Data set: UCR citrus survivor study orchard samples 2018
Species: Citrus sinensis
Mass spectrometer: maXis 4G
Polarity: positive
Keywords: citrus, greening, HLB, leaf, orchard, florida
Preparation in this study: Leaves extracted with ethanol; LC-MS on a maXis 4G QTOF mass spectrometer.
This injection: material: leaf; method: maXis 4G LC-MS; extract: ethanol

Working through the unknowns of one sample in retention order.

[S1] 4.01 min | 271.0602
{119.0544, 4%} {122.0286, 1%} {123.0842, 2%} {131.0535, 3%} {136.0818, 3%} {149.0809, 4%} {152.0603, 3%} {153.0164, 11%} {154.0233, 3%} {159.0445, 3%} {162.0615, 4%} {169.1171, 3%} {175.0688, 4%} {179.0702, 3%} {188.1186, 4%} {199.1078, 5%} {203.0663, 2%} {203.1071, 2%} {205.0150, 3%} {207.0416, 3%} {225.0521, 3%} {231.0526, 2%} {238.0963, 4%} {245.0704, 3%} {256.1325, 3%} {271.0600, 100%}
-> Tentative composition C15H11O5+.

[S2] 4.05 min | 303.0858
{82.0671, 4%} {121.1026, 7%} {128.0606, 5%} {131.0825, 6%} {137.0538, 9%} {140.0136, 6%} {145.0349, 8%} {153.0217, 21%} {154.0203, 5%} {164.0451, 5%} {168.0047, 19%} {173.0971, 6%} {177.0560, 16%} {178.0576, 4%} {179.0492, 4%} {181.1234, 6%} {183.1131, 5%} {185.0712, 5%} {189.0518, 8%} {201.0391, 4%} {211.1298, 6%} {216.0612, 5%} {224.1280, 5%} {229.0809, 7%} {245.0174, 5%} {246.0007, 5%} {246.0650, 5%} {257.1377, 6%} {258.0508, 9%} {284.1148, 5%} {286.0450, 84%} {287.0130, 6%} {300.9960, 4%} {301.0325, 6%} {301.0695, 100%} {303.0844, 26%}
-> Tentative composition C16H15O6+.

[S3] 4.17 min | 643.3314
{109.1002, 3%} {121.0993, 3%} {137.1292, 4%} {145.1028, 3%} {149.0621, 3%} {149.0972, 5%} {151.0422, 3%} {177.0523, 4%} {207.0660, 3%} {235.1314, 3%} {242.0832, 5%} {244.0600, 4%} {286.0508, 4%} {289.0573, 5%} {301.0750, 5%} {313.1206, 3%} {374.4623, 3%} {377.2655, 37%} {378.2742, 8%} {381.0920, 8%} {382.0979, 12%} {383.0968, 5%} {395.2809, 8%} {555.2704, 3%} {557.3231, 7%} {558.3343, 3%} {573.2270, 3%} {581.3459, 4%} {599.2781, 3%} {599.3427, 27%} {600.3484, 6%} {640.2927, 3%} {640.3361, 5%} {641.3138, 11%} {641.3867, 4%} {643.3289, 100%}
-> Precursor loses CO2 to 599.3427.

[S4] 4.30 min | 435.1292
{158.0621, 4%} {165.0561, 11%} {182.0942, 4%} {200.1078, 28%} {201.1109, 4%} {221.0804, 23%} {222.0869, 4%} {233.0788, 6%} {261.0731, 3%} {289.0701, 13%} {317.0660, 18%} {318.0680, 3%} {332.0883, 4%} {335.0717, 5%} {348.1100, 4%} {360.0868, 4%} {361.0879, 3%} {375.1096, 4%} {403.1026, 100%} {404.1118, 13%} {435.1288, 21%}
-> Precursor loses CH4O to 403.1026, C6H10O4 to 289.0701.

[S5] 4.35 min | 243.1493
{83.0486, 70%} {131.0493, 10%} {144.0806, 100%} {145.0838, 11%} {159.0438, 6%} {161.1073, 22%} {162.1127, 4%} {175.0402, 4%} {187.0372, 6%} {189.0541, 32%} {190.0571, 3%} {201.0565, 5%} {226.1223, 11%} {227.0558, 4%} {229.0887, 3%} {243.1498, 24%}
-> Precursor loses NH3 to 226.1223. Small ions: 161.1073 C10H13N2+, 144.0806 C10H10N+.

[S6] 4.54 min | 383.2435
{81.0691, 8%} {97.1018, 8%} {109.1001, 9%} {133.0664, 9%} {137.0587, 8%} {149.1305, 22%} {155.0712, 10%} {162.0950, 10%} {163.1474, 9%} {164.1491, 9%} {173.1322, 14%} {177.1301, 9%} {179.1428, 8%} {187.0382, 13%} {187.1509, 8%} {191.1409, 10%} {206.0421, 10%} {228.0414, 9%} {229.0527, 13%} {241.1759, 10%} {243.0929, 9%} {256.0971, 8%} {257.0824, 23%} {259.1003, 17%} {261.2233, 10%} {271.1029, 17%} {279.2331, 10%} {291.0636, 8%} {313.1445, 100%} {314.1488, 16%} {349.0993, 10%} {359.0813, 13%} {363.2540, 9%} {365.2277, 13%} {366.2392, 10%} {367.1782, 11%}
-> Small ions: 173.1322 C13H17+, 163.1474 C12H19+.

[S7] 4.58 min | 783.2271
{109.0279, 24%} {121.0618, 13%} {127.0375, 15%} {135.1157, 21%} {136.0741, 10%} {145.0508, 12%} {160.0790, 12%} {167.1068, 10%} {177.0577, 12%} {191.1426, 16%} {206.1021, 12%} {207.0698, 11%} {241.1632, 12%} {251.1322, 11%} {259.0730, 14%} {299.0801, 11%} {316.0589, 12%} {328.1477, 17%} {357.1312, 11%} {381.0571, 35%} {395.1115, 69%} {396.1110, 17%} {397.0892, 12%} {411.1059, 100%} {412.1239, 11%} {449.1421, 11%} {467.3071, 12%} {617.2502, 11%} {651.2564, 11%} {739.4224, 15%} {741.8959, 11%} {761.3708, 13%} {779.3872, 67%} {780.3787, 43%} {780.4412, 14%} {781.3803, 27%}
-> Small ions: 167.1068 C10H15O2+, 145.0508 C7H5N4+.

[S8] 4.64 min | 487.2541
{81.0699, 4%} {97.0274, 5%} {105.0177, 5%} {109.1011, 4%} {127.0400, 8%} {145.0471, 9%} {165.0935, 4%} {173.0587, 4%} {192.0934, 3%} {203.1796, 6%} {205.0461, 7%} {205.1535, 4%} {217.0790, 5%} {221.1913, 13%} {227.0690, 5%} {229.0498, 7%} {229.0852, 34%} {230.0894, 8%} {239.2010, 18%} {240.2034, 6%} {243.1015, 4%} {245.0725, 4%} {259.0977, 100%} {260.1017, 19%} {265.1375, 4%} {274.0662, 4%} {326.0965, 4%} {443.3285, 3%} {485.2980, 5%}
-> Tentative composition C24H39O10+. A better scan would help confirm this.

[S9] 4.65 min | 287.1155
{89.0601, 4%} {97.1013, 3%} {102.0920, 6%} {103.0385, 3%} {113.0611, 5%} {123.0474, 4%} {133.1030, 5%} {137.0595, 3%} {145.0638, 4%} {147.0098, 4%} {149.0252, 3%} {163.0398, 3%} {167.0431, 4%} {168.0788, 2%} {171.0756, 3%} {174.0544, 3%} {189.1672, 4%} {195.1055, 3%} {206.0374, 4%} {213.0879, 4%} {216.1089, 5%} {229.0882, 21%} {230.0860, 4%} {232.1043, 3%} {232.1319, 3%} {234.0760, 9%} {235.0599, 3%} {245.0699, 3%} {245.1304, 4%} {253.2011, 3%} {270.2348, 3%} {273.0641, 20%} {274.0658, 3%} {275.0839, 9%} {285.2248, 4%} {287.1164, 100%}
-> Ion formula C17H16N2NaO+; adduct and structure open. This ion alone may not settle the call.

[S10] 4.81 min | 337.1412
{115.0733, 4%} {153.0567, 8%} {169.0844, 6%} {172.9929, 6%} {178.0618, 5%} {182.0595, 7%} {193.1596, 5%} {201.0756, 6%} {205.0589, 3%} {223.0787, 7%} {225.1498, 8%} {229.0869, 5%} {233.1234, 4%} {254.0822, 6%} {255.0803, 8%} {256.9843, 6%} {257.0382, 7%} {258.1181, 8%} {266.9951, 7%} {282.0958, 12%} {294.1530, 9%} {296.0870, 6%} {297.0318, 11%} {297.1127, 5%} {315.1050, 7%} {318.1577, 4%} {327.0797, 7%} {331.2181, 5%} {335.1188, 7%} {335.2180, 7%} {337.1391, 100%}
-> Tentative composition C19H22NaO4+. This ion alone may not settle the call.

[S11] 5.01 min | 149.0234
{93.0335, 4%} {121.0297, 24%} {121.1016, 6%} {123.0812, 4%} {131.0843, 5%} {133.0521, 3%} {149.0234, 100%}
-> Ion formula C8H5O3+; adduct and structure open.

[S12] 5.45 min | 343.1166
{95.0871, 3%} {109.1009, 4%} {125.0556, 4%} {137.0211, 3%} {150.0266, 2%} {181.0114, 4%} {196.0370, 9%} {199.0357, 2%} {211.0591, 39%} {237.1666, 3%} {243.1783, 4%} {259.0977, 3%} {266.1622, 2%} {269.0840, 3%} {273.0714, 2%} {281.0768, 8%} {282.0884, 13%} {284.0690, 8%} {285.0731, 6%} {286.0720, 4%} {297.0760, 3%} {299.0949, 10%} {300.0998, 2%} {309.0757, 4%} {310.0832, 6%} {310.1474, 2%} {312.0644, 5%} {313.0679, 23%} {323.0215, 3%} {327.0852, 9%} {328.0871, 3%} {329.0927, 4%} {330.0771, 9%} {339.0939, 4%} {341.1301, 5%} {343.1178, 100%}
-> Tentative composition C19H19O6+.

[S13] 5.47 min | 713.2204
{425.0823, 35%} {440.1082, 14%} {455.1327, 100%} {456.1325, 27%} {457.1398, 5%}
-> No annotation.

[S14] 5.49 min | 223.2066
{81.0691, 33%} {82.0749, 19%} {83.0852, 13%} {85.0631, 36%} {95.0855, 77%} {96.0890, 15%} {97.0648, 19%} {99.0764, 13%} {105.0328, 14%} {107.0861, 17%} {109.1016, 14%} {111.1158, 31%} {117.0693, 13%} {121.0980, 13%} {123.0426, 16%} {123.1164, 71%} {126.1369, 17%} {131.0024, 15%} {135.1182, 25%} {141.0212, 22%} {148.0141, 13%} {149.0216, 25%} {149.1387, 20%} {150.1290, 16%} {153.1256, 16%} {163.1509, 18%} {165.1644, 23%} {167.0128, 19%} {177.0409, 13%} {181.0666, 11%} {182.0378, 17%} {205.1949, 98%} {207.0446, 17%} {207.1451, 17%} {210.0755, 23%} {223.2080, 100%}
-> Precursor loses H2O to 205.1949. Small ions: 123.1164 C9H15+, 109.1016 C8H13+, 107.0861 C8H11+, 97.0648 C6H9O+, 95.0855 C7H11+, 83.0852 C6H11+.

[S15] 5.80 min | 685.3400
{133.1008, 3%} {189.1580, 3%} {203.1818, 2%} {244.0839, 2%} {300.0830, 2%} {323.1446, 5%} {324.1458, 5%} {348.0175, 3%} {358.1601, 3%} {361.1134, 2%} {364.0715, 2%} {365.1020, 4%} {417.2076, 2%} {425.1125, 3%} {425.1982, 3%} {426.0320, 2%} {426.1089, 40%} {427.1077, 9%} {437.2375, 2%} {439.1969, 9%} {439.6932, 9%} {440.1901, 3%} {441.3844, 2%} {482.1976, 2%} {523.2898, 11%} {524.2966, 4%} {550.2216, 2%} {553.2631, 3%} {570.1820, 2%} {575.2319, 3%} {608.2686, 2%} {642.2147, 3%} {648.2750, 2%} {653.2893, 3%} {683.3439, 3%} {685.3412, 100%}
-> Tentative composition C32H54NaO14+. A better scan would help confirm this.
